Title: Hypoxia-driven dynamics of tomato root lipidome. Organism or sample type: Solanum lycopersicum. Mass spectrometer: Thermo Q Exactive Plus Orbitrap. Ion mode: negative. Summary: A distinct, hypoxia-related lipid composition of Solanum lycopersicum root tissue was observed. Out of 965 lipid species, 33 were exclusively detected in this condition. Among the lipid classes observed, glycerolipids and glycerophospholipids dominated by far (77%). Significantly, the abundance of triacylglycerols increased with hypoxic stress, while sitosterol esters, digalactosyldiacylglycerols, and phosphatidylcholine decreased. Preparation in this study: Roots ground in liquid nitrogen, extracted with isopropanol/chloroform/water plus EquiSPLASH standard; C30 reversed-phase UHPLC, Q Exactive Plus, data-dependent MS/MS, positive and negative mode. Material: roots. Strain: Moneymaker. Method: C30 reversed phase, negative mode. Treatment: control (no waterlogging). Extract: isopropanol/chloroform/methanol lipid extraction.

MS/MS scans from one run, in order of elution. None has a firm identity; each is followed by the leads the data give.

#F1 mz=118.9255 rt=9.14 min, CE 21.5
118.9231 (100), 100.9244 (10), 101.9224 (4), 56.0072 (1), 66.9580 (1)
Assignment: Likely inorganic or metal-containing ion. This scan alone may not settle the call. The spectrum may be mixed.

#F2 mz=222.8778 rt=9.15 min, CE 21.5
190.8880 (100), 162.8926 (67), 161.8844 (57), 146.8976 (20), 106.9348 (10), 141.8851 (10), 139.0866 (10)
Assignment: Likely inorganic or metal-containing ion.

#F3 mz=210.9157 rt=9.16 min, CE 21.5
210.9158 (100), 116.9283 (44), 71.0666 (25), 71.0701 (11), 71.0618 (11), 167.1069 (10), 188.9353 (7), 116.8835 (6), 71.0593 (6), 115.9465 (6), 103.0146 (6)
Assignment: Likely inorganic or metal-containing ion. This scan alone may not settle the call.
